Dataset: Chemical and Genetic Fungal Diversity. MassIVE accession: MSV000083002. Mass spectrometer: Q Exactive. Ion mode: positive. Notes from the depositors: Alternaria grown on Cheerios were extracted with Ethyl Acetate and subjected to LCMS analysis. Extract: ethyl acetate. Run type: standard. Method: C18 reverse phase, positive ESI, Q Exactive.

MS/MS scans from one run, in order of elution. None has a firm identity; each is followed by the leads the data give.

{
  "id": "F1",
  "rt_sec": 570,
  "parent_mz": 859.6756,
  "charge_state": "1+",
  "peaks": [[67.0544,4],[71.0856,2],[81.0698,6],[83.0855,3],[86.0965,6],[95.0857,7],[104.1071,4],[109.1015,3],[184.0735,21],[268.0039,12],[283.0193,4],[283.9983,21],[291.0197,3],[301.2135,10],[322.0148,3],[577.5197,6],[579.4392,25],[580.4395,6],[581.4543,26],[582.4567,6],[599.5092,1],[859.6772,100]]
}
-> Low-mass fragments fit 109.1015 C8H13+, 104.1071 C5H14NO+, 95.0857 C7H11+, 86.0965 C5H12N+, 83.0855 C6H11+, 81.0698 C6H9+, 71.0856 C5H11+, 67.0544 C5H7+. No confident formula. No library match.

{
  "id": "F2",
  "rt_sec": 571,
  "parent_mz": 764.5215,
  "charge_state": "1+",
  "peaks": [[81.0699,6,"C6H9+"],[86.0965,10,"C5H12N+"],[95.0856,8,"C7H11+"],[120.9662,70],[184.0735,100],[185.0770,28],[186.0780,19],[195.0031,6,"C3H9NaO6P+"],[306.2798,7,"C20H36NO+"],[308.2950,5,"C20H38NO+"],[313.2737,8,"C19H37O3+"],[328.2611,8,"C20H35NNaO+"],[337.2737,17,"C21H37O3+"],[339.2895,24,"C21H39O3+"],[426.2382,35,"C20H38NNaO5P+"],[427.2409,6],[428.2533,17,"C20H40NNaO5P+"],[457.2325,22,"C21H39NaO7P+"],[458.2366,6],[459.2482,41,"C21H41NaO7P+"],[460.2520,6],[764.5121,7,"C41H76NNaO8P+ (precursor)"]]
}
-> Best ion formula, uncertain: C41H76NNaO8P+. This ion alone may not settle the call. (p = 0.90)

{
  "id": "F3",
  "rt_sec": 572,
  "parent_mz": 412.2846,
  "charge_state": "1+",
  "peaks": [[97.0649,4],[109.1013,4],[119.0856,4,"C9H11+"],[143.0857,9,"C11H11+"],[170.1177,16,"C9H16NO2+"],[182.1177,72,"C10H16NO2+"],[183.1209,5],[196.0968,11,"C10H14NO3+"],[196.1334,7,"C11H18NO2+"],[201.1640,5,"C15H21+"],[213.1639,15,"C16H21+ loss of C10H17NO3"],[214.1075,100],[215.1110,6],[217.1951,8,"C16H25+ loss of C10H13NO3"],[224.1646,7,"C13H22NO2+ loss of C13H16O"],[225.1640,10,"C17H21+ loss of C9H17NO3"],[231.1744,10,"C16H23O+ loss of C10H15NO2"],[243.1744,4],[384.2902,10,"C25H38NO2+ loss of CO"],[394.2740,26,"C26H36NO2+ loss of H2O"],[395.2774,5],[412.2848,58,"C26H38NO3+ (precursor)"]]
}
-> The ion is C26H38NO3+. (p = 0.99)

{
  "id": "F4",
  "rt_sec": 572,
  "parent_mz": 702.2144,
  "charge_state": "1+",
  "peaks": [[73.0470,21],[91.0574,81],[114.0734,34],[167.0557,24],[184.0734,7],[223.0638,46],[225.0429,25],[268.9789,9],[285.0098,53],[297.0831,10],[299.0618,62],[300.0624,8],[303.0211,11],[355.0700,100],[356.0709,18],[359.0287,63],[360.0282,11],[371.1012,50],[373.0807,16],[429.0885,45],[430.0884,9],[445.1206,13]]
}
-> Reads as siloxane background ion. (p = 0.95)

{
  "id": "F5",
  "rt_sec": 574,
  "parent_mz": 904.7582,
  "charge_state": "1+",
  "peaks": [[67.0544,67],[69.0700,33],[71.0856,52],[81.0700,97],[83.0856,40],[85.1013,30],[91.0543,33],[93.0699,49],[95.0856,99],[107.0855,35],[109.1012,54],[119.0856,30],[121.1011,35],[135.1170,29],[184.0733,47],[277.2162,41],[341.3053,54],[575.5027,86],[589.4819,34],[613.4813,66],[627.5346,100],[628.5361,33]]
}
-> Low-mass fragments fit 135.1170 C10H15+, 121.1011 C9H13+, 119.0856 C9H11+, 109.1012 C8H13+, 107.0855 C8H11+, 95.0856 C7H11+, 93.0699 C7H9+, 91.0543 C7H7+, 85.1013 C6H13+, 83.0856 C6H11+, 81.0700 C6H9+, 71.0856 C5H11+, 69.0700 C5H9+, 67.0544 C5H7+. No confident formula. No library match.

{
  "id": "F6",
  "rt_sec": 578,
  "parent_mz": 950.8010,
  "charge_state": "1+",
  "peaks": [[67.0544,55,"C5H7+"],[69.0700,34,"C5H9+"],[81.0700,68,"C6H9+"],[83.0856,39,"C6H11+"],[93.0700,31,"C7H9+"],[95.0856,65,"C7H11+"],[97.1013,29,"C7H13+"],[107.0856,22,"C8H11+"],[109.1013,61,"C8H13+"],[121.1012,34,"C9H13+"],[135.1171,25,"C10H15+"],[146.9817,20],[277.2162,24,"C18H29O2+"],[339.2895,20,"C21H39O3+"],[491.3743,19,"C30H51O5+"],[493.3890,98,"C30H53O5+"],[533.4204,83,"C33H57O5+"],[603.5349,100,"C39H71O4+"],[604.5367,23],[615.4973,53],[633.5092,26,"C39H69O6+"],[782.5651,22]]
}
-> Best ion formula, uncertain: C57H108NO9+.

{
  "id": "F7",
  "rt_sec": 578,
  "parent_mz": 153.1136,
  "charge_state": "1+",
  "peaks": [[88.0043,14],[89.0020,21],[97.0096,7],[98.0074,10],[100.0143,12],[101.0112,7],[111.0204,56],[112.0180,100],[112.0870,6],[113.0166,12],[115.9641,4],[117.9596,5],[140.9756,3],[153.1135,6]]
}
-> The ion is C7H13N4+. This scan alone may not settle the call. Some main peaks are unassigned, so the spectrum may be mixed.

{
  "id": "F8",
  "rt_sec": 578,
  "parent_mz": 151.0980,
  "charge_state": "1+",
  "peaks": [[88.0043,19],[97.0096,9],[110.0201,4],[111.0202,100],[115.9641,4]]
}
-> Best ion formula, uncertain: C7H11N4+. This spectrum alone may not be enough to confirm it. Some main peaks are unassigned, so the spectrum may be mixed.

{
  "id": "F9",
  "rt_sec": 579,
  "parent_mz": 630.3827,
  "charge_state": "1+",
  "peaks": [[55.0547,2,"C4H7+"],[57.0702,8,"C4H9+"],[67.0545,9,"C5H7+"],[69.0700,5,"C5H9+"],[71.0856,7,"C5H11+"],[79.0542,3,"C6H7+"],[81.0700,11,"C6H9+"],[83.0857,5,"C6H11+"],[85.1012,6,"C6H13+"],[93.0700,6,"C7H9+"],[95.0857,9,"C7H11+"],[97.1016,3,"C7H13+"],[109.1012,5,"C8H13+"],[121.1014,2,"C9H13+"],[135.1169,2,"C10H15+"],[264.2692,7,"C18H34N+"],[293.2115,5,"C18H29O3+"],[324.1892,2,"C14H27N3NaO4+"],[342.3080,2],[550.2239,1],[602.3878,2,"C30H53N5NaO6+ loss of CO"],[630.3833,100,"C31H53N5NaO7+ (precursor)"]]
}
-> Ion C31H53N5NaO7+, likely [M+Na]+ of C31H53N5O7; structure open. This ion alone may not settle the call. (p = 0.86)

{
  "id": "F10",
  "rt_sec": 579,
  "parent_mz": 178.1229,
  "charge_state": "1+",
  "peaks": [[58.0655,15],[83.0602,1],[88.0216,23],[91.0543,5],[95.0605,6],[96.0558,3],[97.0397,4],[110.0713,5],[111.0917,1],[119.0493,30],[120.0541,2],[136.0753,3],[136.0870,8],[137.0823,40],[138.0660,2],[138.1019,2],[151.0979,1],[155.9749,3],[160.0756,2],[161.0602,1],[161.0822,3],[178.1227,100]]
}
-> Ion C11H16NO+, likely [M]+ of C11H16NO; structure open.

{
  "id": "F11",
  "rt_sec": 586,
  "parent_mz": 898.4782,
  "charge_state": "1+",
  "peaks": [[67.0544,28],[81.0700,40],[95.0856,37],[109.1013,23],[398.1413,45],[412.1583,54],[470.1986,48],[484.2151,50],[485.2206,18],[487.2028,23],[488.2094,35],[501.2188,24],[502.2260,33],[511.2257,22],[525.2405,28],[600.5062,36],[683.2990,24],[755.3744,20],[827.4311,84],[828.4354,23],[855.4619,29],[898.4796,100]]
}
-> Low-mass fragments fit 109.1013 C8H13+, 95.0856 C7H11+, 81.0700 C6H9+, 67.0544 C5H7+. No confident formula. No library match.

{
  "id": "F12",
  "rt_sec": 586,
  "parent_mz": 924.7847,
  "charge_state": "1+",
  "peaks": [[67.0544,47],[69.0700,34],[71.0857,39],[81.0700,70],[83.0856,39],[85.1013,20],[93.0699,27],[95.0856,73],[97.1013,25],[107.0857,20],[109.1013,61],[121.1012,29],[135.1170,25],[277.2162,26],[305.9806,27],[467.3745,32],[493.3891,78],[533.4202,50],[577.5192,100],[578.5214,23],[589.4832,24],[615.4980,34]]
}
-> Low-mass fragments fit 135.1170 C10H15+, 121.1012 C9H13+, 109.1013 C8H13+, 107.0857 C8H11+, 97.1013 C7H13+, 95.0856 C7H11+, 93.0699 C7H9+, 85.1013 C6H13+, 83.0856 C6H11+, 81.0700 C6H9+, 71.0857 C5H11+, 69.0700 C5H9+, 67.0544 C5H7+. No confident formula. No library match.

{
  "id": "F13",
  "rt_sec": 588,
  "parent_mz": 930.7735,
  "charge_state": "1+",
  "peaks": [[67.0544,72,"C5H7+"],[69.0701,40,"C5H9+"],[71.0856,23,"C5H11+"],[79.0543,30,"C6H7+"],[81.0700,98,"C6H9+"],[83.0856,37,"C6H11+"],[93.0700,46,"C7H9+"],[95.0856,100,"C7H11+"],[97.1013,25,"C7H13+"],[107.0856,34,"C8H11+"],[109.1013,52,"C8H13+"],[119.0858,22,"C9H11+"],[121.1013,43,"C9H13+"],[123.1169,22,"C9H15+"],[133.1015,27,"C10H13+"],[135.1170,35,"C10H15+"],[149.1325,26,"C11H17+"],[277.2170,26,"C18H29O2+"],[353.2296,32],[601.5192,54,"C39H69O4+"],[613.4822,41,"C39H65O5+"],[615.4979,46,"C39H67O5+"]]
}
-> Ion C57H104NO8+, likely [M+NH4]+ of C57H100O8; structure open. (p = 0.87)

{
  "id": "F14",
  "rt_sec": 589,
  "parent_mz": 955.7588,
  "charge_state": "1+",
  "peaks": [[67.0544,3,"C5H7+"],[69.0701,3,"C5H9+"],[69.9869,1],[79.0541,1,"C6H7+"],[81.0700,5,"C6H9+"],[83.0856,4,"C6H11+"],[93.0701,2,"C7H9+"],[95.0856,4,"C7H11+"],[97.1014,2,"C7H13+"],[107.0858,2,"C8H11+"],[109.1015,3,"C8H13+"],[121.1014,2,"C9H13+"],[135.1172,2,"C10H15+"],[184.0734,2],[337.2364,1,"C20H33O4+"],[353.2299,20,"C18H34NaO5+"],[354.2336,2],[603.5326,1,"C37H72NaO4+"],[672.4899,1],[673.4992,21],[674.5008,6],[955.7562,100,"C57H104NaO9+ (precursor)"]]
}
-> Best ion formula, uncertain: C57H104NaO9+. (p = 0.55)

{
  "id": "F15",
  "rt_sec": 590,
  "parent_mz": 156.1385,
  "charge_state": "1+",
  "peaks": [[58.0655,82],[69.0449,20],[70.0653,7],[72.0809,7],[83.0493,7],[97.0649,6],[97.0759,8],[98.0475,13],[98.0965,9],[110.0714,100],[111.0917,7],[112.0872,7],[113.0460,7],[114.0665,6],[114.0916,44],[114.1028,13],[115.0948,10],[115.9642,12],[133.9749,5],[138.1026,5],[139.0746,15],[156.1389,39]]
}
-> The ion is C9H18NO+.

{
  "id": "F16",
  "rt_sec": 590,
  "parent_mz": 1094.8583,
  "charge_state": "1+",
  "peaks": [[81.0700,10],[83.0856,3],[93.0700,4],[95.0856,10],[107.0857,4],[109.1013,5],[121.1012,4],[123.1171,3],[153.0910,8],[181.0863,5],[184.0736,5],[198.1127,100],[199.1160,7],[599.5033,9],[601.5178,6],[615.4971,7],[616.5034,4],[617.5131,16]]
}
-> Low-mass fragments fit 95.0856 C7H11+, 81.0700 C6H9+. No confident formula. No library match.

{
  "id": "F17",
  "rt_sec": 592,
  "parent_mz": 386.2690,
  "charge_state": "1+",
  "peaks": [[95.0856,6,"C7H11+"],[119.0855,4,"C9H11+"],[121.1012,3],[135.1168,3],[147.1169,3],[170.1176,43,"C9H16NO2+"],[173.1325,27,"C13H17+"],[175.1482,9,"C13H19+"],[182.1177,6,"C10H16NO2+"],[189.1638,6,"C14H21+ loss of C10H15NO3"],[191.1795,15,"C14H23+ loss of C10H13NO3"],[196.0967,7,"C10H14NO3+ loss of C14H22"],[196.1333,24,"C11H18NO2+ loss of C13H18O"],[199.1482,7,"C15H19+ loss of C9H17NO3"],[214.1074,87],[215.1107,6],[217.1588,4,"C15H21O+ loss of C9H15NO2"],[311.1881,5],[358.2743,4,"C23H36NO2+ loss of CO"],[368.2582,56,"C24H34NO2+ loss of H2O"],[369.2613,10],[386.2686,100,"C24H36NO3+ (precursor)"]]
}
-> Ion C24H36NO3+, likely [M+H]+ of C24H35NO3; structure open. (p = 0.92)

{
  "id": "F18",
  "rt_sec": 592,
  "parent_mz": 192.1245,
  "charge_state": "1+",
  "peaks": [[59.0608,10,"C2H7N2+ loss of C7H7N3"],[68.0496,8,"C4H6N+ loss of C5H8N4"],[109.0762,24,"C6H9N2+ loss of C3H5N3"],[110.0713,32,"C5H8N3+ loss of C4H6N2"],[111.0795,20],[111.0917,8,"C6H11N2+ loss of C3H3N3"],[112.0873,18,"C5H10N3+ loss of C4H4N2"],[119.0494,15],[122.0709,9,"C6H8N3+ loss of C3H6N2"],[124.0869,13,"C6H10N3+ loss of C3H4N2"],[133.0648,11],[134.0715,16,"C7H8N3+ loss of C2H6N2"],[149.0822,44,"C7H9N4+ loss of C2H5N"],[150.0897,13,"C7H10N4+•"],[150.1028,28,"C8H12N3+ loss of CH2N2"],[151.0615,10],[151.0979,63,"C7H11N4+ loss of C2H3N"],[152.1049,9,"C7H12N4+•"],[165.1140,10,"C8H13N4+ loss of HCN"],[174.0551,40],[175.0982,21,"C9H11N4+ loss of NH3"],[192.1244,100,"C9H14N5+ (precursor)"]]
}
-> Best ion formula, uncertain: C9H14N5+. (p = 0.58)

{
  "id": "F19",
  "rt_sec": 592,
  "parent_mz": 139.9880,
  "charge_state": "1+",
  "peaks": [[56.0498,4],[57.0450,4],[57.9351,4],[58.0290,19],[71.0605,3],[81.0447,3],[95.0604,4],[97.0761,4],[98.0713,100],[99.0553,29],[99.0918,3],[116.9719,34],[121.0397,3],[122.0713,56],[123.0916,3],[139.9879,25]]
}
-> No confident formula. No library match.

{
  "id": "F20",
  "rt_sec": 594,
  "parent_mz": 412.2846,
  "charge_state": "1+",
  "peaks": [[97.0648,4,"C6H9O+"],[109.1012,4,"C8H13+"],[119.0855,5,"C9H11+"],[143.0856,9,"C11H11+"],[170.1176,16,"C9H16NO2+"],[182.1176,71,"C10H16NO2+"],[183.1208,5],[196.0968,10,"C10H14NO3+"],[196.1334,7,"C11H18NO2+"],[201.1638,5,"C15H21+"],[213.1638,14,"C16H21+ loss of C10H17NO3"],[214.1074,100],[215.1109,7],[217.1950,8,"C16H25+ loss of C10H13NO3"],[224.1644,6,"C13H22NO2+ loss of C13H16O"],[225.1639,10,"C17H21+ loss of C9H17NO3"],[231.1743,9,"C16H23O+ loss of C10H15NO2"],[243.1743,4,"C17H23O+ loss of C9H15NO2"],[384.2899,9,"C25H38NO2+ loss of CO"],[394.2739,25,"C26H36NO2+ loss of H2O"],[395.2774,5],[412.2845,54,"C26H38NO3+ (precursor)"]]
}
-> The ion is C26H38NO3+. (p = 0.99)

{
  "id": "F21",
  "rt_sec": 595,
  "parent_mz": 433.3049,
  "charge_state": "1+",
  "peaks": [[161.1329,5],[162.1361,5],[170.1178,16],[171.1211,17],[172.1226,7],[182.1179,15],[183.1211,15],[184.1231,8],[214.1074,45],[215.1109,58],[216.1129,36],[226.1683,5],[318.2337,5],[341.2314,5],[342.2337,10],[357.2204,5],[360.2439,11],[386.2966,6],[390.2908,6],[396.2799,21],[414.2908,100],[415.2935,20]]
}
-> Low-mass fragments fit 170.1178 C9H16NO2+, 161.1329 C12H17+. No confident formula. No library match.

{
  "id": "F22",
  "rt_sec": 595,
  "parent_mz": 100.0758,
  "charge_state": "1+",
  "peaks": [[55.0546,4,"C4H7+ loss of CH3NO"],[56.0498,6,"C3H6N+ loss of C2H4O"],[57.0450,1],[57.0702,3,"C4H9+ loss of HNCO"],[58.0291,4,"C2H4NO+ loss of C3H6"],[58.0529,2],[58.0654,6,"C3H8N+ loss of C2H2O"],[59.0607,26],[60.0447,4,"C2H6NO+ loss of C3H4"],[69.0336,2,"C4H5O+ loss of CH5N"],[72.0445,3,"C3H6NO+ loss of C2H4"],[72.0683,2],[72.0808,1,"C4H10N+ loss of CO"],[82.0652,8,"C5H8N+ loss of H2O"],[83.0855,11],[100.0757,100,"C5H10NO+ (precursor)"]]
}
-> The ion is C5H10NO+. (p = 0.99)
